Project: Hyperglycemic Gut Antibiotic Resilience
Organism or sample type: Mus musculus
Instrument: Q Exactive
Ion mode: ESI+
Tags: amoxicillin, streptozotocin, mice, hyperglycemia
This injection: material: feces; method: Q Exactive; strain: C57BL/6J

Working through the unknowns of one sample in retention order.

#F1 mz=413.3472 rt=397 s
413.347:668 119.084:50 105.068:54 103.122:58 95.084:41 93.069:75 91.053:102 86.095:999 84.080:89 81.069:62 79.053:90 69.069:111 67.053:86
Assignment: By mass alone: 69.069 C5H9+, 67.053 C5H7+. Formula: undetermined. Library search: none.

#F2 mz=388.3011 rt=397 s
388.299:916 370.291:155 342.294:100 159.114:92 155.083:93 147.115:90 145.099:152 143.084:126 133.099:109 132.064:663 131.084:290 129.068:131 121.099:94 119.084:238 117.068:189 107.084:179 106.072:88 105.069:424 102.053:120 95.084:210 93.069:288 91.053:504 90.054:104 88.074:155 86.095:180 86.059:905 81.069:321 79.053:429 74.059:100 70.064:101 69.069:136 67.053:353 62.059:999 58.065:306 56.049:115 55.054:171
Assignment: Neutral losses: H2O to 370.291, CH2O2 to 342.294. By mass alone: 67.053 C5H7+, 62.059 C2H8NO+, 58.065 C3H8N+. Formula: undetermined. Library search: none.

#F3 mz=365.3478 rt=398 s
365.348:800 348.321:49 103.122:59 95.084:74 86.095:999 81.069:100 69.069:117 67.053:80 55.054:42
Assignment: By mass alone: 69.069 C5H9+, 67.053 C5H7+. Formula: undetermined. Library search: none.

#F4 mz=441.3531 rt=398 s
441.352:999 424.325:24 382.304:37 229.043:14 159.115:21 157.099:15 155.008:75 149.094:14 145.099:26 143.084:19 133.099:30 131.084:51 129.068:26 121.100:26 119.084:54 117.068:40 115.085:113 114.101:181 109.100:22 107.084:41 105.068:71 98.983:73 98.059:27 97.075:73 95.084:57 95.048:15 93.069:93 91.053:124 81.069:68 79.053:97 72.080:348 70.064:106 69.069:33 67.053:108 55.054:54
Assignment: By mass alone: 72.080 C4H10N+, 70.064 C4H8N+, 67.053 C5H7+. Often a marker: 70.064 (proline immonium); isomers are possible. Formula: undetermined. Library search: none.

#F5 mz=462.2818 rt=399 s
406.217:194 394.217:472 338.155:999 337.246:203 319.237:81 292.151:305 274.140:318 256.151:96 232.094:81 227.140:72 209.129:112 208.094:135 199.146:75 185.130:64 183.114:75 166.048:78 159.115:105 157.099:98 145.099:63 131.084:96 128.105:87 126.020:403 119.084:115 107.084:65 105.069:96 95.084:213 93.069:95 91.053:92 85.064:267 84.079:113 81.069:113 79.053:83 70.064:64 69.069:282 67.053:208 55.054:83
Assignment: Neutral losses: C4H8 to 406.217, C5H8 to 394.217. By mass alone: 69.069 C5H9+, 67.053 C5H7+, 55.054 C4H7+. Formula: undetermined. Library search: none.

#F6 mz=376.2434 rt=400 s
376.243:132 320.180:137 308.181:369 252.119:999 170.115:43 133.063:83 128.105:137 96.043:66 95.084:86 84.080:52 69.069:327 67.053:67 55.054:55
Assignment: Neutral losses: C4H8 to 320.180, C5H8 to 308.181. By mass alone: 69.069 C5H9+, 67.053 C5H7+, 55.054 C4H7+. Formula: undetermined. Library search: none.

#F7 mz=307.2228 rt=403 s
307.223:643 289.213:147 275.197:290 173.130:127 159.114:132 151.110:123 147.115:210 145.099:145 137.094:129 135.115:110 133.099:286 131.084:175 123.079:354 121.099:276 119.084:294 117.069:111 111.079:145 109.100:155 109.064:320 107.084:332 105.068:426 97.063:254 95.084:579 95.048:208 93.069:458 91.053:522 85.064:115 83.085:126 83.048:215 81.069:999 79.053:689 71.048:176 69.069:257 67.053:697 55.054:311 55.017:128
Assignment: Neutral losses: H2O to 289.213, CH4O to 275.197. Ion formula probably C17H32NaO3+. This ion alone may not settle the call.

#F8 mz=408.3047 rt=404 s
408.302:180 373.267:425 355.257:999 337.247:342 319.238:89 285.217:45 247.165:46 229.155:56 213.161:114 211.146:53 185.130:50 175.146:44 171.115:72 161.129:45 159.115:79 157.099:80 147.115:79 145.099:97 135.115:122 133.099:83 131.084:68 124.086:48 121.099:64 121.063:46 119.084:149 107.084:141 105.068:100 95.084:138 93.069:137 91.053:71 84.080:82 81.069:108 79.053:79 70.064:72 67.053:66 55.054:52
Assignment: Neutral losses: H2O + NH3 to 373.267. By mass alone: 79.053 C6H7+, 70.064 C4H8N+, 67.053 C5H7+. Formula: undetermined. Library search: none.

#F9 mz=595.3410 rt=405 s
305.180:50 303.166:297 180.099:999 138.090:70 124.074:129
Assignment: Ion formula probably C33H45N4O6+. The selected precursor is its M+2 isotope peak. Confidence 0.74.

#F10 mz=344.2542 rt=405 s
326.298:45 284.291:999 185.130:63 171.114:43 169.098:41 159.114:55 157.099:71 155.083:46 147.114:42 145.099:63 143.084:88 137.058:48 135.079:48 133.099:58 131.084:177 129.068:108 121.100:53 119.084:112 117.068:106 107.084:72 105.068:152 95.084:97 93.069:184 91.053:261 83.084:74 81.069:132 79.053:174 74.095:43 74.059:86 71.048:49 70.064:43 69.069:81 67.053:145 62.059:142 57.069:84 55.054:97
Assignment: Ion formula probably C17H34N3O4+. The call may need more than this one scan.

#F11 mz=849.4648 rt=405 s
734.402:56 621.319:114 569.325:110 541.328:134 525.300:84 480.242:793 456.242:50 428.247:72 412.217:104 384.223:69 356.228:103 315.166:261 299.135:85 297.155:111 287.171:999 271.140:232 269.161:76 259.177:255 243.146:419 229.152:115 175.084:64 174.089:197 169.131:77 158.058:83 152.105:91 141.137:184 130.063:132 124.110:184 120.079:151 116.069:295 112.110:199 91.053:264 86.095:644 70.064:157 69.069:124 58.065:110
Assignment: By mass alone: 70.064 C4H8N+, 69.069 C5H9+, 58.065 C3H8N+. Often a marker: 70.064 (proline immonium); isomers are possible. Formula: undetermined. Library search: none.

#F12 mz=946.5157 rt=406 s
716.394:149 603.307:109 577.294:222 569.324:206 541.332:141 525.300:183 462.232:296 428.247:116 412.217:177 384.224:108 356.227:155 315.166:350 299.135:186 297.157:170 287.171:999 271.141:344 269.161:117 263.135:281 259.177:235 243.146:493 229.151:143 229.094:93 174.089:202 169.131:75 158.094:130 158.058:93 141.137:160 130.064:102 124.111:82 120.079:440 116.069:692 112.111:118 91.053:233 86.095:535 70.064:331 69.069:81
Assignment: By mass alone: 70.064 C4H8N+, 69.069 C5H9+. Often a marker: 70.064 (proline immonium); isomers are possible. Formula: undetermined. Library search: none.

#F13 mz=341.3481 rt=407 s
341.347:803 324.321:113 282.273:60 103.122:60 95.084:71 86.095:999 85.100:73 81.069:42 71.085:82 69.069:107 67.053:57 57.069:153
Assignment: Neutral losses: NH3 to 324.321. By mass alone: 69.069 C5H9+, 67.053 C5H7+, 57.069 C4H9+. Formula: undetermined. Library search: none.

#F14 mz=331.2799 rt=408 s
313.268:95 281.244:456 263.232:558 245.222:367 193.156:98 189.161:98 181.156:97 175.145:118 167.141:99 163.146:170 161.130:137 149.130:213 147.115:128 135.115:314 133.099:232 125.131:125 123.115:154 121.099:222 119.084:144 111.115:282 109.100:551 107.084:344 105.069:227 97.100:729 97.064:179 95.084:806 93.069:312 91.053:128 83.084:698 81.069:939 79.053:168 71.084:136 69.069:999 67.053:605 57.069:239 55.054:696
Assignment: By mass alone: 69.069 C5H9+, 67.053 C5H7+, 55.054 C4H7+. Formula: undetermined. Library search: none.

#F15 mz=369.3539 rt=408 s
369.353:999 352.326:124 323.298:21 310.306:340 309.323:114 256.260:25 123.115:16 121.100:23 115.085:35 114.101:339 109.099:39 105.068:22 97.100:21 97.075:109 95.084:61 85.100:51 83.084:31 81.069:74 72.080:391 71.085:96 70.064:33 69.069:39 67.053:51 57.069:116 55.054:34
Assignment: Neutral losses: NH3 to 352.326. By mass alone: 71.085 C5H11+, 67.053 C5H7+, 57.069 C4H9+. Formula: undetermined. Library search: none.
